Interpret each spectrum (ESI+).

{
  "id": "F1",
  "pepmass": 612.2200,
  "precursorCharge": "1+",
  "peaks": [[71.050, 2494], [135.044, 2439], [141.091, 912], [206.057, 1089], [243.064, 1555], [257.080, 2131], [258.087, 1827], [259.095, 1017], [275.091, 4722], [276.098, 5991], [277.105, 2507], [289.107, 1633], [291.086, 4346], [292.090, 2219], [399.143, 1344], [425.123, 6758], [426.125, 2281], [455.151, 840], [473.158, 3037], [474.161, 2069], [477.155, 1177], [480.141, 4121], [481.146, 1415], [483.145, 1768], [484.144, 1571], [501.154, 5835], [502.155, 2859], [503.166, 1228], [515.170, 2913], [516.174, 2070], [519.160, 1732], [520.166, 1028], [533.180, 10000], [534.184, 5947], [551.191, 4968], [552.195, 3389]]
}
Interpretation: Fragments with one fitting formula: 71.050 C4H7O+. It comes off at 4.2 min.

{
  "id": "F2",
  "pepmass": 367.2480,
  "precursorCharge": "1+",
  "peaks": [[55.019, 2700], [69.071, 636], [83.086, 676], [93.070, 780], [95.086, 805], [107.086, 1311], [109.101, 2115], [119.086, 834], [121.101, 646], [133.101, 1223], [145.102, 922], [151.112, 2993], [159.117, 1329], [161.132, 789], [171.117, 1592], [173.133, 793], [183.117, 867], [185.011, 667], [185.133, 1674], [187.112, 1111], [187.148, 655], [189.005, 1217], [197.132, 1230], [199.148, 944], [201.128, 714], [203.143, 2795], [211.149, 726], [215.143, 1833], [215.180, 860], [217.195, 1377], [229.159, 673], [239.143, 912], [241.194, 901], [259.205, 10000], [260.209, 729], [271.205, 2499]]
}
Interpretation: Fragments with one fitting formula: 173.133 C13H17+, 161.132 C12H17+, 159.117 C12H15+, 119.086 C9H11+, 109.101 C8H13+, 107.086 C8H11+, 95.086 C7H11+, 93.070 C7H9+, 83.086 C6H11+, 69.071 C5H9+, 55.019 C3H3O+. It comes off at 4.9 min.

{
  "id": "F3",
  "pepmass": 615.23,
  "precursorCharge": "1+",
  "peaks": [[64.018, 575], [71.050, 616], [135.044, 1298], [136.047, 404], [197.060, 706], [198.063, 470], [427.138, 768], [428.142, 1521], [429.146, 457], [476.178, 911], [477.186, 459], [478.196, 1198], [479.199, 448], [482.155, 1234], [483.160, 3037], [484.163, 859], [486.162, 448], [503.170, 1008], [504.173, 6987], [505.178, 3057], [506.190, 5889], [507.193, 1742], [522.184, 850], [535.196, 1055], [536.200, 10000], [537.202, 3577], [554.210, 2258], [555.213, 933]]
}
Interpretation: Fragments with one fitting formula: 71.050 C4H7O+, 64.018 C4H2N+. It comes off at 4.6 min.

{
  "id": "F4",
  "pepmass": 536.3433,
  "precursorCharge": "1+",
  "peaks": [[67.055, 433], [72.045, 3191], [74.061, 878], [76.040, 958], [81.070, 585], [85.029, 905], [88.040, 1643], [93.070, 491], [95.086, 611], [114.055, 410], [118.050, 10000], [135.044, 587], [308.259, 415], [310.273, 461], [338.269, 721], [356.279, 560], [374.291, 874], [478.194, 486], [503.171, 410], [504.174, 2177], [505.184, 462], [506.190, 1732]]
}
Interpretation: Fragments with one fitting formula: 118.050 C4H8NO3+, 95.086 C7H11+, 88.040 C3H6NO2+, 85.029 C4H5O2+, 81.070 C6H9+, 76.040 C2H6NO2+, 74.061 C3H8NO+, 72.045 C3H6NO+. It comes off at 4.6 min.

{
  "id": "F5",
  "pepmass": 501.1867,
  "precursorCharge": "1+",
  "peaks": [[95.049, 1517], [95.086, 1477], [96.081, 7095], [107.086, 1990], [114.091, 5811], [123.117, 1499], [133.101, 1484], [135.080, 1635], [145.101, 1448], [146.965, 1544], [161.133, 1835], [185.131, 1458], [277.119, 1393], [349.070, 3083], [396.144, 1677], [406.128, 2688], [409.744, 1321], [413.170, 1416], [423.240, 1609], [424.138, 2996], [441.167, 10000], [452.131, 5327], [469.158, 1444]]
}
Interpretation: Fragments with one fitting formula: 161.133 C12H17+, 107.086 C8H11+, 96.081 C6H10N+, 95.086 C7H11+. It comes off at 4.3 min.

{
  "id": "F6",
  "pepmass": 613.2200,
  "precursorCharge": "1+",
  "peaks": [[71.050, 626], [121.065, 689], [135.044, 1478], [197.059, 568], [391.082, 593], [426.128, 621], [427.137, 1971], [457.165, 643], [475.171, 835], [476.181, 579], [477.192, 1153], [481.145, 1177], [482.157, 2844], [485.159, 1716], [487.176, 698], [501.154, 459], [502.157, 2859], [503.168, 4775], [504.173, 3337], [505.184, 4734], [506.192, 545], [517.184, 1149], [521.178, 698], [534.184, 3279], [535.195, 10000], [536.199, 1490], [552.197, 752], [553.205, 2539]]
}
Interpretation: Best ion formula, uncertain: C32H35O12+. The selected precursor is its M+2 isotope peak. It comes off at 4.8 min.

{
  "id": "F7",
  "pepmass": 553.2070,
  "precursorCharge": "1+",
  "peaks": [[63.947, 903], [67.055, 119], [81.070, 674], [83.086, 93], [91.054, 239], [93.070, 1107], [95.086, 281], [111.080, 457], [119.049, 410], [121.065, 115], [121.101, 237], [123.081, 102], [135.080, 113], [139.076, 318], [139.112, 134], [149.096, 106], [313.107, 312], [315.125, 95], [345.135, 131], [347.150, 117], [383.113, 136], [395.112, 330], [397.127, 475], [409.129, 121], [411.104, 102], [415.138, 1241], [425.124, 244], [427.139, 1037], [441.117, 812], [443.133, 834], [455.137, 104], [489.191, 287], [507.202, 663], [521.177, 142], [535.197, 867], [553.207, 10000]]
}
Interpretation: Fragments with one fitting formula: 149.096 C10H13O+, 123.081 C8H11O+, 121.065 C8H9O+, 95.086 C7H11+, 93.070 C7H9+, 91.054 C7H7+, 83.086 C6H11+, 81.070 C6H9+, 67.055 C5H7+. Often a marker: 91.054 (benzyl or tropylium); isomers are possible. It comes off at 4.8 min.

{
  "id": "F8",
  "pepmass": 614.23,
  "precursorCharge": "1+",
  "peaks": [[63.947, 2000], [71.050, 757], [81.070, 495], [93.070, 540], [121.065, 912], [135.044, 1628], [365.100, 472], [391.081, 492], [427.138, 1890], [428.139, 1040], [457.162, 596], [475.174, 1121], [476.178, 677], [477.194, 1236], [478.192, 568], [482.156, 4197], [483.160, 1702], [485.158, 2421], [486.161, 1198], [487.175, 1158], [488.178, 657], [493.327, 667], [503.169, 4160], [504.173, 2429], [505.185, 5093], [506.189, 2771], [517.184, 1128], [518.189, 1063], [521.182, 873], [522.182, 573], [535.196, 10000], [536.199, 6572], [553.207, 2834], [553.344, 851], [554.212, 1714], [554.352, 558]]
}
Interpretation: Fragments with one fitting formula: 93.070 C7H9+, 71.050 C4H7O+. It comes off at 4.8 min.

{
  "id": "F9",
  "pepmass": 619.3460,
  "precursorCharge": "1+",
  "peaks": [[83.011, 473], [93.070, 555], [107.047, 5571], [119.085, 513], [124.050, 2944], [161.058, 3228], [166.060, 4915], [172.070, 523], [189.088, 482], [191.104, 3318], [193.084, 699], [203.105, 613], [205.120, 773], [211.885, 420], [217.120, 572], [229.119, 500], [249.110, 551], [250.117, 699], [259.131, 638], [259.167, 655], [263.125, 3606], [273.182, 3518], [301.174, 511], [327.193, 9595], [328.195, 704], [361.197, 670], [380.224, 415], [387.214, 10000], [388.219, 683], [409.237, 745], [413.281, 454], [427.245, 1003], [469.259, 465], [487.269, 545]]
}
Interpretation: Fragments with one fitting formula: 119.085 C9H11+, 93.070 C7H9+. It comes off at 4.6 min.

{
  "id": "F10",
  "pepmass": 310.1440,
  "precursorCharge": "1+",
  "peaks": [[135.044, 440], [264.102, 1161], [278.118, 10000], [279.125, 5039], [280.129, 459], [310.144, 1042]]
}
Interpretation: Not annotated. It comes off at 4.7 min.

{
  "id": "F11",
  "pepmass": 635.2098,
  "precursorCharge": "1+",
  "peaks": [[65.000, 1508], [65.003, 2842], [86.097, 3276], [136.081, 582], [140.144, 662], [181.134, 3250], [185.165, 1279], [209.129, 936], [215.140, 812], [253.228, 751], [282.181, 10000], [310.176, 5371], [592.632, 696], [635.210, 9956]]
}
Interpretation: Fragments with one fitting formula: 140.144 C9H18N+, 86.097 C5H12N+. Often a marker: 86.097 (leucine or isoleucine immonium); isomers are possible. It comes off at 4.6 min.

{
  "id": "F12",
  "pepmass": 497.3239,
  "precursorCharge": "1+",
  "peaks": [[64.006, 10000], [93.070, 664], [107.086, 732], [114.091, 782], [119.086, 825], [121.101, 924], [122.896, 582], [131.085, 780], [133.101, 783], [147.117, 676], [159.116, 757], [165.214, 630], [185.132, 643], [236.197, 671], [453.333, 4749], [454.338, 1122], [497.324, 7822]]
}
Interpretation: Fragments with one fitting formula: 159.116 C12H15+, 131.085 C10H11+, 119.086 C9H11+, 114.091 C6H12NO+, 107.086 C8H11+, 93.070 C7H9+. It comes off at 4.7 min.

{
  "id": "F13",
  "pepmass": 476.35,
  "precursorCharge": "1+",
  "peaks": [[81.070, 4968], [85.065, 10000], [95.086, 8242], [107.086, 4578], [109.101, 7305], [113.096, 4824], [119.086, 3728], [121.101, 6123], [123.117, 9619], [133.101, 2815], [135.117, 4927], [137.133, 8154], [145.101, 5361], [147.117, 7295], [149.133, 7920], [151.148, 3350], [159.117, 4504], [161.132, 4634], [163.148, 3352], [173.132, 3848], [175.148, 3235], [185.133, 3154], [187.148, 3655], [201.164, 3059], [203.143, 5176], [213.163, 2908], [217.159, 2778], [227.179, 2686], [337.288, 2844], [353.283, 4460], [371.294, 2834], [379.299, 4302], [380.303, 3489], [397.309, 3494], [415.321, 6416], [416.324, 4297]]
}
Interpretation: Fragments with one fitting formula: 173.132 C13H17+, 163.148 C12H19+, 161.132 C12H17+, 159.117 C12H15+, 151.148 C11H19+, 149.133 C11H17+, 137.133 C10H17+, 119.086 C9H11+, 113.096 C7H13O+, 109.101 C8H13+, 107.086 C8H11+, 95.086 C7H11+, 85.065 C5H9O+, 81.070 C6H9+. It comes off at 4.7 min.

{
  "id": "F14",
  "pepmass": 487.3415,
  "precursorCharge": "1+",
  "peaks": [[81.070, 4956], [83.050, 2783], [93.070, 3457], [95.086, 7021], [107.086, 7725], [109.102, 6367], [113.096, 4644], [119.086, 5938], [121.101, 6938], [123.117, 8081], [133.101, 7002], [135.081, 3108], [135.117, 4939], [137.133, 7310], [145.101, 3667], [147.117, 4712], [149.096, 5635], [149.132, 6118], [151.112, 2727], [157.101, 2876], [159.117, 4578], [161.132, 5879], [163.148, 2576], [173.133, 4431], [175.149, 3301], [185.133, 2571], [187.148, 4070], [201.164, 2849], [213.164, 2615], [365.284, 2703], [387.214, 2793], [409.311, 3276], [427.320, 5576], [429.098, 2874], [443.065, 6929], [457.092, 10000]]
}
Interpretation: Fragments with one fitting formula: 173.133 C13H17+, 163.148 C12H19+, 161.132 C12H17+, 159.117 C12H15+, 157.101 C12H13+, 149.132 C11H17+, 137.133 C10H17+, 135.081 C9H11O+, 119.086 C9H11+, 113.096 C7H13O+, 109.102 C8H13+, 107.086 C8H11+, 95.086 C7H11+, 93.070 C7H9+, 83.050 C5H7O+, 81.070 C6H9+. It comes off at 4.5 min.

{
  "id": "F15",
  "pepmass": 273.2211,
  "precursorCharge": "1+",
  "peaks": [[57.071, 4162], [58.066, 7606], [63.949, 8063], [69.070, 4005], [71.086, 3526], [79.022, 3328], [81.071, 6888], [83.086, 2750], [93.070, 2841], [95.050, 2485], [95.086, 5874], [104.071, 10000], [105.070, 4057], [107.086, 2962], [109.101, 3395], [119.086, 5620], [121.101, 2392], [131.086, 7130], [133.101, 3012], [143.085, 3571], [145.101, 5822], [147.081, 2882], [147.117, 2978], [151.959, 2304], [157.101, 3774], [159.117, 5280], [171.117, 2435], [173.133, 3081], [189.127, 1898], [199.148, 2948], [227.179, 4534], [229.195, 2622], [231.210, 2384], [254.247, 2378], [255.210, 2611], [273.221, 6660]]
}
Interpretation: Fragments with one fitting formula: 173.133 C13H17+, 171.117 C13H15+, 159.117 C12H15+, 157.101 C12H13+, 143.085 C11H11+, 131.086 C10H11+, 119.086 C9H11+, 109.101 C8H13+, 107.086 C8H11+, 105.070 C8H9+, 95.086 C7H11+, 95.050 C6H7O+, 93.070 C7H9+, 83.086 C6H11+, 81.071 C6H9+, 71.086 C5H11+, 69.070 C5H9+, 58.066 C3H8N+, 57.071 C4H9+. It comes off at 4.5 min.

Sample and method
Organism: Euphorbiaceae
Instrument: Q-Exactive Plus
Preparation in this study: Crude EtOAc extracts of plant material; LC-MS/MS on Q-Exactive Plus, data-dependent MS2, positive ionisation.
Method: Q-Exactive Plus, ddMS2, positive mode
Extract: ethyl acetate
Setting: New Caledonia
Material: plant crude extract
Data set: New Caledonian Euphorbiaceae part2
